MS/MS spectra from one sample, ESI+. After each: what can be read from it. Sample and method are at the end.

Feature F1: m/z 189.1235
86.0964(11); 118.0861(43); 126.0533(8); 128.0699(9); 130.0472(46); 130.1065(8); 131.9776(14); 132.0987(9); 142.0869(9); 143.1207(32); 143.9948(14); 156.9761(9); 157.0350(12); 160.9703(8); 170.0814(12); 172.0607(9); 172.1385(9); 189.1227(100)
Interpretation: Ion C8H17N2O3+, likely [M+H]+ of C8H16N2O3; structure open. Observed at 0.6 min.

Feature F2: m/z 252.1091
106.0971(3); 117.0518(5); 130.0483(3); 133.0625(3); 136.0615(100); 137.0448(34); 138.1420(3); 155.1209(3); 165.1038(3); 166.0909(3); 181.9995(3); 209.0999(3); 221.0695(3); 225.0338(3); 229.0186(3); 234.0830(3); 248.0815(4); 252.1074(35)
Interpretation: [M+H]+ of C10H13N5O3; best candidate, uncertain: Deoxyadenosine, Nc1ncnc2c1ncn2C1CC(O)C(CO)O1. Observed at 0.8 min.
Peak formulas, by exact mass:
- 136.0615 = C5H6N5+
- 137.0448 = C5H5N4O+
- 252.1074 = C10H14N5O3+ (precursor)
Candidates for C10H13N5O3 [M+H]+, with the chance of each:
- Deoxyadenosine, Nc1ncnc2c1ncn2C1CC(O)C(CO)O1, p=51%
- cordycepin, Nc1ncnc2c1ncn2C1OC(CO)CC1O, p=10%
- 5'-deoxyadenosine, CC1OC(n2cnc3c(N)ncnc32)C(O)C1O, p=7%
- not listed, p=32%

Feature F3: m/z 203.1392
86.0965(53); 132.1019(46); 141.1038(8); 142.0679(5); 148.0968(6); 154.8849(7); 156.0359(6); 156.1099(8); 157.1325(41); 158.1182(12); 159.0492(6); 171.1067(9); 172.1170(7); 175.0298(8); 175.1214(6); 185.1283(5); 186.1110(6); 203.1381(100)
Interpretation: Ion C9H19N2O3+, likely [M+H]+ of C9H18N2O3; structure open. Likely class: Carboxylic acids and derivatives. Observed at 0.7 min.
Peak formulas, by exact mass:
- 86.0965 = C5H12N+
- 132.1019 = C6H14NO2+
- 148.0968 = C6H14NO3+
- 157.1325 = C8H17N2O+
- 158.1182 = C8H16NO2+
- 185.1283 = C9H17N2O2+
- 186.1110 = C9H16NO3+
- 203.1381 = C9H19N2O3+ (precursor)
Candidates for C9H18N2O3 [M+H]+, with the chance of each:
- Ala-Ile, CCC(C)C(NC(=O)C(C)N)C(=O)O, p=31%
- Ala-Leu, CC(C)CC(NC(=O)C(C)N)C(=O)O, p=10%
- H-Beta-Ala-Leu-OH, CC(C)CC(NC(=O)CCN)C(=O)O, p=7%
- not listed, p=52%

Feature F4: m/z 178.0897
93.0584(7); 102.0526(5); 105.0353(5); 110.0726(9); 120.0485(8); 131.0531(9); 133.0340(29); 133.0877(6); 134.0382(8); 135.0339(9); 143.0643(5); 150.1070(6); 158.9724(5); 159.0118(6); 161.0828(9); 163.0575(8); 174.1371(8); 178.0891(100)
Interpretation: Ion formula C7H16NO2S+; adduct and structure open. A better scan would help confirm this. Observed at 0.6 min.

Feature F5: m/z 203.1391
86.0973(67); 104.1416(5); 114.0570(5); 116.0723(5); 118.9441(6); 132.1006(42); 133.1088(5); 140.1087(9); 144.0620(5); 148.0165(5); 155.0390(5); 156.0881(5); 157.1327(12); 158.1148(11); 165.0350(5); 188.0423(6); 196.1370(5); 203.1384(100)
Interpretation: Ion C9H19N2O3+, likely [M+H]+ of C9H18N2O3; structure open. Likely class: Carboxylic acids and derivatives. Observed at 0.7 min.
Peak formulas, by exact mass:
- 86.0973 = C5H12N+
- 132.1006 = C6H14NO2+
- 157.1327 = C8H17N2O+
- 203.1384 = C9H19N2O3+ (precursor)
Candidates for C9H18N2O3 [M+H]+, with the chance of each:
- Ala-Ile, CCC(C)C(NC(=O)C(C)N)C(=O)O, p=18%
- Ala-Leu, CC(C)CC(NC(=O)C(C)N)C(=O)O, p=13%
- H-Beta-Ala-Leu-OH, CC(C)CC(NC(=O)CCN)C(=O)O, p=4%
- not listed, p=65%

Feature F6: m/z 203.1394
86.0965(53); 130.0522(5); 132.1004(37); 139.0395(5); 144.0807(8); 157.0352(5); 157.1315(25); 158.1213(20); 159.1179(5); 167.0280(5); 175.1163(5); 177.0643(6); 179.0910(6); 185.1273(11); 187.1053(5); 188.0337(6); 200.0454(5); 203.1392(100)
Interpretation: Ion C9H19N2O3+, likely [M+H]+ of C9H18N2O3; structure open. Observed at 0.7 min.

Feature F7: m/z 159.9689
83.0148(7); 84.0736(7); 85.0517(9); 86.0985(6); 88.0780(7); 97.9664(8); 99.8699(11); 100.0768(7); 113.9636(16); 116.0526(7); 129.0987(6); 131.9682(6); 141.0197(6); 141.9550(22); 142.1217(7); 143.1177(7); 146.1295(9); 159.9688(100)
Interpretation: Tentative composition C4H2NO4S+. A better scan would help confirm this. Observed at 0.7 min.

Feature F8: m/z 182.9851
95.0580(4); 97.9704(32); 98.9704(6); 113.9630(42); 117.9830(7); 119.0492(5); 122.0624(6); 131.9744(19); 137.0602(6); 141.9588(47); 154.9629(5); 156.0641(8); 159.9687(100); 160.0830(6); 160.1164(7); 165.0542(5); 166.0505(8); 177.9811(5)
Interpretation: Reads as inorganic or metal-containing ion. Observed at 0.8 min.

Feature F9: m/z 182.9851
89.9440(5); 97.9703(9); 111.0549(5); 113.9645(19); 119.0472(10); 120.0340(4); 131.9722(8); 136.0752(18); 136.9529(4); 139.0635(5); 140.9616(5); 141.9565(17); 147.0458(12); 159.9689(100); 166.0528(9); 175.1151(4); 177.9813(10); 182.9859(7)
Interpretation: Reads as inorganic or metal-containing ion. Observed at 0.7 min.

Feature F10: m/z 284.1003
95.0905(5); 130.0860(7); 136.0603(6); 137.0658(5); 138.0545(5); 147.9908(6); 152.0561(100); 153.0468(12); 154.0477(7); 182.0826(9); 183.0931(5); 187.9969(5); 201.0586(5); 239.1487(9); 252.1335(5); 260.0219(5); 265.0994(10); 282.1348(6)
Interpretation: Ion C10H14N5O5+, likely [M+H]+ of C10H13N5O5; structure open. A better scan would help confirm this. Observed at 0.8 min.
Peak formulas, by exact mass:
- 130.0860 = C6H12NO2+
- 136.0603 = C4H10NO4+
- 138.0545 = C7H8NO2+
- 152.0561 = C5H6N5O+
Candidates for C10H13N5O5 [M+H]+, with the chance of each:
- Guanosine, Nc1nc2c(ncn2C2OC(CO)C(O)C2O)c(=O)[nH]1, p=11%
- Nc1c2ncn(C3OC(CO)C(O)C3O)c2nc[n+]1[O-], p=4%
- Crotonoside, Nc1nc(O)nc2c1ncn2C1OC(CO)C(O)C1O, p=3%
- not listed, p=82%

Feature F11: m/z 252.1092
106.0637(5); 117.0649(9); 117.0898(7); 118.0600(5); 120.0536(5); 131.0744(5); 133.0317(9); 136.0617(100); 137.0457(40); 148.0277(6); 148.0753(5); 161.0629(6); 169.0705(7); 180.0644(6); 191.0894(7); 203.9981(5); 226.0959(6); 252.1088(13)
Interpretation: [M+H]+ of C10H13N5O3; a weak lead is cordycepin, Nc1ncnc2c1ncn2C1OC(CO)CC1O or something close to it. Observed at 0.7 min.
Peak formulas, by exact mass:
- 117.0649 = C4H9N2O2+
- 118.0600 = C3H8N3O2+
- 136.0617 = C5H6N5+
- 137.0457 = C5H5N4O+
- 252.1088 = C10H14N5O3+ (precursor)
Candidates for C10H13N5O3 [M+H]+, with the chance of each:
- cordycepin, Nc1ncnc2c1ncn2C1OC(CO)CC1O, p=34%
- 5'-deoxyadenosine, CC1OC(n2cnc3c(N)ncnc32)C(O)C1O, p=3%
- not listed, p=63%

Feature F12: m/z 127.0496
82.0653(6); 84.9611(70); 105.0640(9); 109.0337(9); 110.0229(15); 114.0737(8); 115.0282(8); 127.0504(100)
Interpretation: Tentative composition C5H7N2O2+. A better scan would help confirm this. Observed at 0.6 min.

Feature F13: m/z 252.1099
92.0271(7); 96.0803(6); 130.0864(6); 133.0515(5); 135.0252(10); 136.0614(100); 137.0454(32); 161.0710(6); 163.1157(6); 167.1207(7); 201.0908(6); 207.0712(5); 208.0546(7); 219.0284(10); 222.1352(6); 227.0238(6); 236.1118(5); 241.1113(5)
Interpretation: [M+H]+ of C10H13N5O3; a weak lead is cordycepin, Nc1ncnc2c1ncn2C1OC(CO)CC1O or something close to it. Observed at 0.7 min.
Peak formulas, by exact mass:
- 96.0803 = C6H10N+
- 130.0864 = C6H12NO2+
- 133.0515 = C6H5N4+
- 136.0614 = C5H6N5+
- 137.0454 = C5H5N4O+
- 161.0710 = C9H9N2O+
Candidates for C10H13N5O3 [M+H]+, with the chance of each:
- cordycepin, Nc1ncnc2c1ncn2C1OC(CO)CC1O, p=10%
- not listed, p=90%

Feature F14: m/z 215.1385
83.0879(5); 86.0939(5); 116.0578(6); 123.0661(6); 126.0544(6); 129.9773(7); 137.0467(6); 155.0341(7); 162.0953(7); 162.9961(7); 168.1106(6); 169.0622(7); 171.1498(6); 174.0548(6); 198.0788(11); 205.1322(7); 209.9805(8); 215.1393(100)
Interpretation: Tentative composition C10H19N2O3+. A better scan would help confirm this. Observed at 0.7 min.

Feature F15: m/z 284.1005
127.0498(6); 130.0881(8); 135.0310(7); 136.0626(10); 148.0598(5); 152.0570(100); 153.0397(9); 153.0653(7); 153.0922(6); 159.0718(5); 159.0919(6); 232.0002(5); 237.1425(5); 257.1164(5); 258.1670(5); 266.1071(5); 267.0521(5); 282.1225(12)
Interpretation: Ion C10H14N5O5+, likely [M+H]+ of C10H13N5O5; structure open. Likely class: Purine nucleosides. Observed at 0.8 min.
Peak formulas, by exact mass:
- 127.0498 = C5H7N2O2+
- 135.0310 = C5H3N4O+
- 136.0626 = C5H6N5+
- 148.0598 = C5H10NO4+
- 152.0570 = C5H6N5O+
- 153.0397 = C5H5N4O2+
- 153.0653 = C7H9N2O2+

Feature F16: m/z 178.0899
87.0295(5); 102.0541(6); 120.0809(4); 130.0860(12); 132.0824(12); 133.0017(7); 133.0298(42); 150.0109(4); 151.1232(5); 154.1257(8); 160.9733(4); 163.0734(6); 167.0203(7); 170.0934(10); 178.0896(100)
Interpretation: Ion C7H16NO2S+, likely [M+H]+ of C7H15NO2S; structure open. Observed at 0.6 min.

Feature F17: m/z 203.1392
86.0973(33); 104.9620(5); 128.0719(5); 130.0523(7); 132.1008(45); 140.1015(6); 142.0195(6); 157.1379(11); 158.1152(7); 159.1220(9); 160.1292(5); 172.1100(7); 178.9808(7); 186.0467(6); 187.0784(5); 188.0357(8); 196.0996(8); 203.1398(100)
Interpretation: Ion C9H19N2O3+, likely [M+H]+ of C9H18N2O3; structure open. Observed at 0.7 min.

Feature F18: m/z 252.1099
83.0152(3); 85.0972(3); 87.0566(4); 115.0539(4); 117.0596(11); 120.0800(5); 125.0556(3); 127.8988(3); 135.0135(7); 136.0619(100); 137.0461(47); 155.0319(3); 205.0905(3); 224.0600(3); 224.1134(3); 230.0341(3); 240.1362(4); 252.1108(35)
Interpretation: [M+H]+ of C10H13N5O3; best candidate, uncertain: Deoxyadenosine, Nc1ncnc2c1ncn2C1CC(O)C(CO)O1. Observed at 0.9 min.
Peak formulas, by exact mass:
- 120.0800 = C8H10N+
- 136.0619 = C5H6N5+
- 137.0461 = C5H5N4O+
- 252.1108 = C10H14N5O3+ (precursor)
Candidates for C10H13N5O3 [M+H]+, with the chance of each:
- Deoxyadenosine, Nc1ncnc2c1ncn2C1CC(O)C(CO)O1, p=50%
- cordycepin, Nc1ncnc2c1ncn2C1OC(CO)CC1O, p=10%
- 5'-deoxyadenosine, CC1OC(n2cnc3c(N)ncnc32)C(O)C1O, p=7%
- not listed, p=33%

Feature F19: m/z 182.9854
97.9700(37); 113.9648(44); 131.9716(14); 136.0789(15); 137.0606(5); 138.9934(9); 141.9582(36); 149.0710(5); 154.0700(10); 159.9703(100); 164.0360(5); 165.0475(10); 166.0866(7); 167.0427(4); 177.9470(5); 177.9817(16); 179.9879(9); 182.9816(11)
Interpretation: Reads as inorganic or metal-containing ion. Observed at 0.7 min.

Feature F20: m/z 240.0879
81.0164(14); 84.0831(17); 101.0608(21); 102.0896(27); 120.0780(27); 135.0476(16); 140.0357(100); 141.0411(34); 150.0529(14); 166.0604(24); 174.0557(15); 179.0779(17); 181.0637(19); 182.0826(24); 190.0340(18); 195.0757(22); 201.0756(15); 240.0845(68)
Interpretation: Tentative composition C11H14NO5+. A better scan would help confirm this. Observed at 0.8 min.

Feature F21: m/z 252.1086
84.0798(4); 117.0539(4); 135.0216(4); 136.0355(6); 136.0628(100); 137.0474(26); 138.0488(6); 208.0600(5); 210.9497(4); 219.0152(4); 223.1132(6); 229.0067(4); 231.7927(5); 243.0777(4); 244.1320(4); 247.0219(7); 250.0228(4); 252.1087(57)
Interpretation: [M+H]+ of C10H13N5O3; best candidate, uncertain: Deoxyadenosine, Nc1ncnc2c1ncn2C1CC(O)C(CO)O1. A better scan would help confirm this. Observed at 0.8 min.
Peak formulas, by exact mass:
- 117.0539 = C5H9O3+
- 252.1087 = C10H14N5O3+ (precursor)
Candidates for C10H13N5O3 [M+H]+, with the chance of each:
- Deoxyadenosine, Nc1ncnc2c1ncn2C1CC(O)C(CO)O1, p=56%
- 5'-deoxyadenosine, CC1OC(n2cnc3c(N)ncnc32)C(O)C1O, p=4%
- cordycepin, Nc1ncnc2c1ncn2C1OC(CO)CC1O, p=3%
- not listed, p=37%

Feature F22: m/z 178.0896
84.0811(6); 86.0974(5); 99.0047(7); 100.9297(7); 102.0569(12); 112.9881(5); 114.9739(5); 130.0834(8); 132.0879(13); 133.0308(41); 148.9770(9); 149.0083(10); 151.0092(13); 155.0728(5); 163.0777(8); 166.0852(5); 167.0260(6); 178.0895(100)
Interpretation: [M+H]+ of C7H15NO2S; best candidate, uncertain: 2-(ethylamino)-4-methylsulfanylbutanoic acid, CCNC(CCSC)C(=O)O. Observed at 0.7 min.

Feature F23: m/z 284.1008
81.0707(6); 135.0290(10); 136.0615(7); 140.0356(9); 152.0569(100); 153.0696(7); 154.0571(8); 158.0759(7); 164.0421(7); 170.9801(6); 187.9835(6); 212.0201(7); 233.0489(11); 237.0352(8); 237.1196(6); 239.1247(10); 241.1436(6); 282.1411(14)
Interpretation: Ion C10H14N5O5+, likely [M+H]+ of C10H13N5O5; structure open. A better scan would help confirm this. Observed at 0.8 min.
Peak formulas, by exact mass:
- 81.0707 = C6H9+
- 152.0569 = C5H6N5O+
Candidates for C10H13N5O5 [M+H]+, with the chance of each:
- Guanosine, Nc1nc2c(ncn2C2OC(CO)C(O)C2O)c(=O)[nH]1, p=11%
- Nc1c2ncn(C3OC(CO)C(O)C3O)c2nc[n+]1[O-], p=4%
- Crotonoside, Nc1nc(O)nc2c1ncn2C1OC(CO)C(O)C1O, p=3%
- not listed, p=82%

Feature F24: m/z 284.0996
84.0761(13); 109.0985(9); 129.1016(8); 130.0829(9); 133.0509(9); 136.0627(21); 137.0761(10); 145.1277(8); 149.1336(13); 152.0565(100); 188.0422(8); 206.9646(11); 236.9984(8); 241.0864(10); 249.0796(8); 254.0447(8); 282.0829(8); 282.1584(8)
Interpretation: Tentative composition C10H14N5O5+. Observed at 0.8 min.
Peak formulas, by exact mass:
- 133.0509 = C6H5N4+
- 136.0627 = C5H6N5+
- 152.0565 = C5H6N5O+
Candidates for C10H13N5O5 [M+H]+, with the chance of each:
- Guanosine, Nc1nc2c(ncn2C2OC(CO)C(O)C2O)c(=O)[nH]1, p=7%
- Crotonoside, Nc1nc(O)nc2c1ncn2C1OC(CO)C(O)C1O, p=4%
- not listed, p=89%

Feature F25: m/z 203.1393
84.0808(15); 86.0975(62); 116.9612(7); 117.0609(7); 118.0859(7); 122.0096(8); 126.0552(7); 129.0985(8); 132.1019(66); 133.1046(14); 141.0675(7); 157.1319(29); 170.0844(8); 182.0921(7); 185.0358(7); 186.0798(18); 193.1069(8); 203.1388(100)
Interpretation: Ion C9H19N2O3+, likely [M+H]+ of C9H18N2O3; structure open. Likely class: Carboxylic acids and derivatives. Observed at 0.6 min.
Peak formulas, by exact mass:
- 84.0808 = C5H10N+
- 86.0975 = C5H12N+
- 118.0859 = C5H12NO2+
- 126.0552 = C6H8NO2+
- 132.1019 = C6H14NO2+
- 203.1388 = C9H19N2O3+ (precursor)
Candidates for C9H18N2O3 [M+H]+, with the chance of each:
- Ala-Leu, CC(C)CC(NC(=O)C(C)N)C(=O)O, p=25%
- Ala-Ile, CCC(C)C(NC(=O)C(C)N)C(=O)O, p=22%
- H-Beta-Ala-Leu-OH, CC(C)CC(NC(=O)CCN)C(=O)O, p=5%
- not listed, p=48%

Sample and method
Organism or sample type: Mus musculus
Acquired on: maXis
Study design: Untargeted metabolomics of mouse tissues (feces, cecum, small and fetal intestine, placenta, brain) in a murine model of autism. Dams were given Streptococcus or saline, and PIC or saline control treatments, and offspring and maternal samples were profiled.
Preparation in this study: Tissue and fecal extracts in solvent, with extraction solvent blanks, pooled QC and dilution series; LC-MS on a maXis QTOF.
Run details: treatment: control with PIC; material: cecum
Data set: CalTech murine model autism study
